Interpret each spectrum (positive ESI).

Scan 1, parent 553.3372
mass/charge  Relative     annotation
147.081      9.2          C10H11O+
169.138      2.2
183.154      8.1
197.133      2.9
211.149      24.5         C16H19+
212.150      2.4
227.108      6.5
244.134      100.0        C15H18NO2+
245.135      11.5
292.206      2.1
310.216      3.7
343.202      2.8
553.336      2.1          precursor
Annotation?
Tentative composition C26H45N6O7+. Retention time: 148 s.
Chance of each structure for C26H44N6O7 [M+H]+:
- CC(C)CC(N)C(=O)N1CCCC1C(=O)NC(C(=O)N1CCCC1C(=O)NC(CCC(N)=O)C(=O)O)C(C)C: 0.22
- not listed: 0.78

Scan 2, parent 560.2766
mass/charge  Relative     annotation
115.090      2.0
120.086      13.1
129.107      3.4
141.107      14.5
169.103      28.8         C13H13+
170.106      2.3
171.081      3.3
211.147      3.7
217.135      11.0         C13H17N2O+
227.114      2.3
245.119      100.0        C15H17O3+
246.119      15.3
298.160      4.5
316.171      7.5
392.186      6.8
413.219      2.4
What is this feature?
[M+H]+ of C27H37N5O8; probably CC(N)C(=O)N1CCCC1C(=O)NC(Cc1ccccc1)C(=O)N1CCCC1C(=O)NC(CCC(=O)O)C(=O)O or a near isomer. Retention time: 156 s.
Chance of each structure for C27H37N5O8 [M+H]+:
- CC(N)C(=O)N1CCCC1C(=O)NC(Cc1ccccc1)C(=O)N1CCCC1C(=O)NC(CCC(=O)O)C(=O)O: 0.75
- not listed: 0.25

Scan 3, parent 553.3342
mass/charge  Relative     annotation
120.085      4.4
141.107      3.9
171.084      3.1
183.123      4.9
195.117      4.7          C15H15+
200.143      20.3         C14H18N+
201.132      3.8
228.139      4.6          C15H18NO+
229.159      79.9         C16H21O+
230.161      14.2
263.143      3.0
326.211      100.0
327.215      16.8
328.217      3.3
Annotation?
[M+H]+ of C26H44N6O7; a weak lead is CCC(C)C(NC(=O)C(N)CC(N)=O)C(=O)N1CCCC1C(=O)N1CCCC1C(=O)NC(CC(C)C)C(=O)O or something close to it. Likely class: Polypeptides. A better scan would help confirm this. Retention time: 188 s.
Chance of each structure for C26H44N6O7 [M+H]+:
- CCC(C)C(NC(=O)C(N)CC(N)=O)C(=O)N1CCCC1C(=O)N1CCCC1C(=O)NC(CC(C)C)C(=O)O: 0.29
- CCC(C)C(NC(=O)C1CCCN1C(=O)C1CCCN1C(=O)C(NC(=O)C(N)CC(N)=O)C(C)CC)C(=O)O (in silico): 0.04
- not listed: 0.67

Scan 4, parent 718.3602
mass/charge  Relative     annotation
120.087      3.3
147.081      5.8          C10H11O+
155.120      4.8          C8H15N2O+
195.115      2.5
203.125      11.7         C6H15N6O2+
217.138      4.3          C10H21N2OS+
227.109      2.7
231.121      9.6
244.134      48.3
245.136      12.3
246.134      2.9
324.157      2.1
341.186      100.0
342.189      18.3
360.180      2.2
378.187      2.9
404.163      2.7
488.249      4.9
Annotation?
Tentative composition C34H52N7O8S+. Retention time: 195 s.

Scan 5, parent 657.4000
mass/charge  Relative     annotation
171.154      6.6
195.118      2.8
197.134      2.9
199.149      9.9          C15H19+
263.144      45.9         C19H19O+
264.146      7.7
298.217      2.2
360.196      100.0
361.198      17.7
Identity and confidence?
[M+H]+ of C34H52N6O7; probably CC(C)C(N)C(=O)NC(C(=O)NC(C(=O)N1CCCC1C(=O)N1CCCC1C(=O)NC(Cc1ccccc1)C(=O)O)C(C)C)C(C)C or a near isomer. Retention time: 215 s.
Chance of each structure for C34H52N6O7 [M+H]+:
- CC(C)C(N)C(=O)NC(C(=O)NC(C(=O)N1CCCC1C(=O)N1CCCC1C(=O)NC(Cc1ccccc1)C(=O)O)C(C)C)C(C)C: 0.75
- not listed: 0.25

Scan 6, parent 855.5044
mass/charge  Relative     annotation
169.139      2.8
197.132      7.4          C15H17+
199.114      6.2
263.142      24.4
264.147      3.5
280.169      4.4
296.201      9.0
298.180      26.9
299.183      3.1
360.194      100.0
361.197      19.7
362.199      2.9
369.251      6.5
379.238      3.4
395.263      4.7
397.246      43.1
398.248      8.9
459.259      4.9
468.317      7.8
478.302      6.5
496.314      23.5
497.315      6.5
Annotation?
[M+H]+ of C43H66N8O10; a weak lead is CC(C)C(NC(=O)C(NC(=O)C1CCCN1C(=O)C(N)C(C)O)C(C)C)C(=O)NC(C(=O)N1CCCC1C(=O)N1CCCC1C(=O)NC(Cc1ccccc1)C(=O)O)C(C)C or something close to it. Likely class: Polypeptides. A better scan would help confirm this. Retention time: 229 s.
Chance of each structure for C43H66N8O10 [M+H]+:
- CC(C)C(NC(=O)C(NC(=O)C1CCCN1C(=O)C(N)C(C)O)C(C)C)C(=O)NC(C(=O)N1CCCC1C(=O)N1CCCC1C(=O)NC(Cc1ccccc1)C(=O)O)C(C)C: 0.37
- not listed: 0.63

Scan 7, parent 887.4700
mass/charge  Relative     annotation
120.086      10.3
155.087      14.4         C12H11+
183.158      12.3
211.149      18.0         C16H19+
217.137      12.7         C13H17N2O+
233.133      18.4         C18H17+
240.175      11.5         C17H22N+
252.137      17.8
261.127      13.2
268.169      9.3
337.226      64.8
338.230      9.8
365.221      88.9
366.226      18.3
390.185      8.8
408.192      9.1
480.281      100.0
481.284      25.4
512.281      9.0
627.355      13.9
772.408      12.9
887.472      29.8         precursor
Identity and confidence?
Ion C46H63N8O10+, likely [M+H]+ of C46H62N8O10; structure open. A better scan would help confirm this. Retention time: 235 s.
Chance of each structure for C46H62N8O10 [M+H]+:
- CCC(C)C(NC(=O)C1CCCN1C(=O)CNC(=O)C1CCCN1C(=O)C(Cc1ccccc1)NC(=O)C1CCCN1C(=O)C(N)Cc1ccc(O)cc1)C(=O)N1CCCC1C(=O)O: 0.26
- not listed: 0.74

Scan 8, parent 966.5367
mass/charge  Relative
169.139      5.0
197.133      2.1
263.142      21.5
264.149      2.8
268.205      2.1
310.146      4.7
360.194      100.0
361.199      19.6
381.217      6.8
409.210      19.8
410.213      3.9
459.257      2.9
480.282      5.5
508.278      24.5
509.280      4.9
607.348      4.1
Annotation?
Tentative composition C48H72N9O12+. A better scan would help confirm this. Retention time: 250 s.

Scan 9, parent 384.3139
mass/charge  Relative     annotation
124.117      8.9
152.110      10.4
170.121      20.0
198.114      7.9          C10H16NO3+
216.128      2.6
338.307      100.0        C21H40NO2+ loss of CH2O2
339.313      26.0
340.313      3.8
384.313      10.1         precursor
Identity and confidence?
Tentative composition C22H42NO4+. Retention time: 413 s.

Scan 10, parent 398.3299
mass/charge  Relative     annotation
127.042      2.5
128.076      4.7
138.133      9.0
156.071      2.6
166.128      4.1
184.137      29.1
185.143      4.3
212.130      6.8          C11H18NO3+
230.144      4.8
352.324      100.0        C22H42NO2+ loss of CH2O2
353.328      24.3
354.335      2.1
398.324      16.3         precursor
What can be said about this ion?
Tentative composition C23H44NO4+. Retention time: 436 s.

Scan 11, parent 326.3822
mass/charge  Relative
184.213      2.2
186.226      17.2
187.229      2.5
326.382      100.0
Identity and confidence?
Tentative composition C22H48N+. A better scan would help confirm this. Retention time: 483 s.

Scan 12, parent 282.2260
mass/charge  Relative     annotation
106.069      4.3          C4H12NS+
134.101      76.2         C6H16NS+
135.104      6.3
170.101      1.6
210.133      13.1         C12H20NS+ loss of C5H12
211.139      14.8
212.142      2.3
282.225      100.0        precursor
Annotation?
Tentative composition C17H32NS+. Retention time: 556 s.

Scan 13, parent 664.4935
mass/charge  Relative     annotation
109.106      3.5
123.122      3.3
207.215      3.9
225.226      3.5
268.268      12.1         C17H34NO+
269.272      2.8
299.261      9.0          C18H35O3+
300.261      2.7
523.470      100.0
524.477      37.0
525.474      5.9
Identity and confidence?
Likely the lipid PE 30:0 (C35H70NO8P, [M+H]+). A better scan would help confirm this. Retention time: 557 s.

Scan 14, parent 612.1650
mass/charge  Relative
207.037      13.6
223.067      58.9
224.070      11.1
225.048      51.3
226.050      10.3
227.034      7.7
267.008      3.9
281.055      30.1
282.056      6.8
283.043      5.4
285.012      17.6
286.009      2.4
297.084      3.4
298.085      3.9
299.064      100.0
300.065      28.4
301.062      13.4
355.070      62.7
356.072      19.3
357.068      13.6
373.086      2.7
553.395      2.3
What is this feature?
Likely siloxane background ion. A better scan would help confirm this. Retention time: 661 s.

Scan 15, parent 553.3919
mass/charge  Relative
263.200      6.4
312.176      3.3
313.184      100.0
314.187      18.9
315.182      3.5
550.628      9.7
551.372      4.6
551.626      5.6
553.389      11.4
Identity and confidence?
Ion C30H58NaO5S+, likely [M+Na]+ of C30H58O5S; structure open. Retention time: 690 s.
Chance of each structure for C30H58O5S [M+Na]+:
- Didodecyl 3,3'-sulphinylbispropionate, CCCCCCCCCCCCOC(=O)CC[S+]([O-])CCC(=O)OCCCCCCCCCCCC: 0.37
- not listed: 0.63

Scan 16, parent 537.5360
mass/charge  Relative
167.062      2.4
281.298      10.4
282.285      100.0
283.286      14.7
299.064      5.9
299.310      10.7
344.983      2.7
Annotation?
Tentative composition C34H69N2O2+. A better scan would help confirm this. Some main peaks are unassigned, so the spectrum may be mixed. Retention time: 698 s.

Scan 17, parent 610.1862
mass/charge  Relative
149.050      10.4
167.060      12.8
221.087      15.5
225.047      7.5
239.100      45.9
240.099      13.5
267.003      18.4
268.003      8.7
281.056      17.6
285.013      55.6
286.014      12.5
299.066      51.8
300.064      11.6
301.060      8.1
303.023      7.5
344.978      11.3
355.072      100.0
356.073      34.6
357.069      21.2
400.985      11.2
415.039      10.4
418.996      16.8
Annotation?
Likely siloxane background ion. Retention time: 726 s.

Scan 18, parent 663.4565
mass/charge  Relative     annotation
327.077      5.7          C18H16O4P+
383.140      18.6         C22H24O4P+
384.149      5.1
439.204      43.9         C26H32O4P+
440.202      15.5
495.266      100.0        C30H40O4P+
496.268      24.9
497.272      7.2
551.324      49.0
552.336      15.4
607.393      11.7         C38H56O4P+ loss of C4H8
608.401      5.7
What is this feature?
[M+H]+ of C42H63O4P, probably Tris(2,4-di-tert-butylphenyl)phosphate, CC(C)(C)c1ccc(OP(=O)(Oc2ccc(C(C)(C)C)cc2C(C)(C)C)Oc2ccc(C(C)(C)C)cc2C(C)(C)C)c(C(C)(C)C)c1. Likely class: Organic phosphoric acids and derivatives. Retention time: 738 s.
Chance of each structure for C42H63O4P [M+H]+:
- Tris(2,4-di-tert-butylphenyl)phosphate, CC(C)(C)c1ccc(OP(=O)(Oc2ccc(C(C)(C)C)cc2C(C)(C)C)Oc2ccc(C(C)(C)C)cc2C(C)(C)C)c(C(C)(C)C)c1: 0.84
- not listed: 0.16

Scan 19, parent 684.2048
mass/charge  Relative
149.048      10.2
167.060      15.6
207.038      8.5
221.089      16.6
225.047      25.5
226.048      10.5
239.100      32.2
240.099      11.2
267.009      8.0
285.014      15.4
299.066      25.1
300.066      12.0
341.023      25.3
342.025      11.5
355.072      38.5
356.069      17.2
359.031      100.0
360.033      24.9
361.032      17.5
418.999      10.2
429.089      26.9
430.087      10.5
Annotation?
Likely siloxane background ion. Retention time: 762 s.

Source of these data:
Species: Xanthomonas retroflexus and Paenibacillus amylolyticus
Mass spectrometer: microTOF LC
Run details: medium: 50% tryptic soy agar; time: 48 h; extract: pooled methanol, butanol and ethyl acetate; treatment: co-culture interaction zone
Study: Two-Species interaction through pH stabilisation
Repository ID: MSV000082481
